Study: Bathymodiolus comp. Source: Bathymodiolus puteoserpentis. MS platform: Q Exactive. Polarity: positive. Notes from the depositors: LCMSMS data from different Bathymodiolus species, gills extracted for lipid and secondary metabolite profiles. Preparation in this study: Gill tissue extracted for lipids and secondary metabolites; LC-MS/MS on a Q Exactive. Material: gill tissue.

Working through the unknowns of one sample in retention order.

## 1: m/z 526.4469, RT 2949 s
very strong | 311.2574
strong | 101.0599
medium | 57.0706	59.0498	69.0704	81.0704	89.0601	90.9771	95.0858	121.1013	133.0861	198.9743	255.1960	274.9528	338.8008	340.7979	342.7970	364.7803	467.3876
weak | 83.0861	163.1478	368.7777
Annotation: Tentative composition C31H60NO5+.

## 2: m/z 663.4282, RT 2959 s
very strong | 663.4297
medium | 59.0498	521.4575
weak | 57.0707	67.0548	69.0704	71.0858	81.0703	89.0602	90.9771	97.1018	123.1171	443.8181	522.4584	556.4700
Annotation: By mass alone: 123.1171 C9H15+, 97.1018 C7H13+, 89.0602 C4H9O2+, 81.0703 C6H9+, 71.0858 C5H11+, 69.0704 C5H9+, 67.0548 C5H7+, 59.0498 C3H7O+. Often a marker: 89.0602 (polyethylene glycol unit); isomers are possible. No confident formula. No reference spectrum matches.

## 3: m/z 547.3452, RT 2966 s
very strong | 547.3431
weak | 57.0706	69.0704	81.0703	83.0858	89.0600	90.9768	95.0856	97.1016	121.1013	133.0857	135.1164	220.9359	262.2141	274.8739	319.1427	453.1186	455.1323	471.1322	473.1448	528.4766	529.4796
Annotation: By mass alone: 121.1013 C9H13+, 97.1016 C7H13+, 95.0856 C7H11+, 89.0600 C4H9O2+, 83.0858 C6H11+, 81.0703 C6H9+, 69.0704 C5H9+, 57.0706 C4H9+. Often a marker: 89.0600 (polyethylene glycol unit); isomers are possible. No confident formula. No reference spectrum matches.

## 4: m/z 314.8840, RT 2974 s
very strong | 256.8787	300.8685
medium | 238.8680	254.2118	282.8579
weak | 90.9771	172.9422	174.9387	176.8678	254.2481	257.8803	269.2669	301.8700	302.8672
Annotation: Likely inorganic or metal-containing ion.

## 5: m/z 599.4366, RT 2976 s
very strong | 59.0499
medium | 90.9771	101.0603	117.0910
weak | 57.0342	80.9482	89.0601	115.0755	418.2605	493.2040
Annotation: Peaks explained: 117.0910 C6H13O2+, 101.0603 C5H9O2+, 59.0499 C3H7O+. [M+H]+ of C30H62O11; a weak lead is CC(O)COC(C)COC(C)COC(C)COC(C)COCC(C)OCC(C)OCC(C)OCC(C)OCC(C)O or something close to it. Likely class: Organooxygen compounds.
Structure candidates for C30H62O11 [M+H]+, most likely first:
0.30 PPG (10), CC(O)COC(C)COC(C)COC(C)COC(C)COC(C)COC(C)COC(C)COC(C)COC(C)CO
0.13 CC(O)COC(C)COC(C)COC(C)COC(C)COCC(C)OCC(C)OCC(C)OCC(C)OCC(C)O
0.57 other

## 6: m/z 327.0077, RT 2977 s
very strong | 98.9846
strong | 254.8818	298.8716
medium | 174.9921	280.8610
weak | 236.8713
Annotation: Tentative composition C9H19Cl3O4P+.

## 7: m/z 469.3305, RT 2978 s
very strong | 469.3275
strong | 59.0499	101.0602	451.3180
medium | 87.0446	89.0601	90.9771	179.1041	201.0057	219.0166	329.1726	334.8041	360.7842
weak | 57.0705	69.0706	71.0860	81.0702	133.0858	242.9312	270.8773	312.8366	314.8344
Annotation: By mass alone: 101.0602 C5H9O2+, 89.0601 C4H9O2+, 87.0446 C4H7O2+, 81.0702 C6H9+, 71.0860 C5H11+, 69.0706 C5H9+, 57.0705 C4H9+. Often a marker: 89.0601 (polyethylene glycol unit); isomers are possible. No confident formula. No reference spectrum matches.

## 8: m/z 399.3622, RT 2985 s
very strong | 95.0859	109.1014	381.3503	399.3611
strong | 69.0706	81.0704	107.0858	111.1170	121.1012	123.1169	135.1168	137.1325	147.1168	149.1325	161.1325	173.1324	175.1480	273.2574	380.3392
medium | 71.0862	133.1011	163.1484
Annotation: Ion C28H47O+, likely [M+H]+ of C28H46O; structure open. Likely class: Steroids and steroid derivatives.
Structure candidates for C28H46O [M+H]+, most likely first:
0.09 CC(C)CC=CC(C)C1CCC2C3=CCC4C(C)C(O)CCC4(C)C3CCC21C
0.05 27-Nor-4alpha-methyl-5alpha-ergosta-8(14),22-dien-3beta-ol, CCC(C)C=CC(C)C1CCC2=C3CCC4C(C)C(O)CCC4(C)C3CCC21C
0.03 episterol, C=C(CCC(C)C1CCC2C3=CCC4CC(O)CCC4(C)C3CCC21C)C(C)C
0.83 other
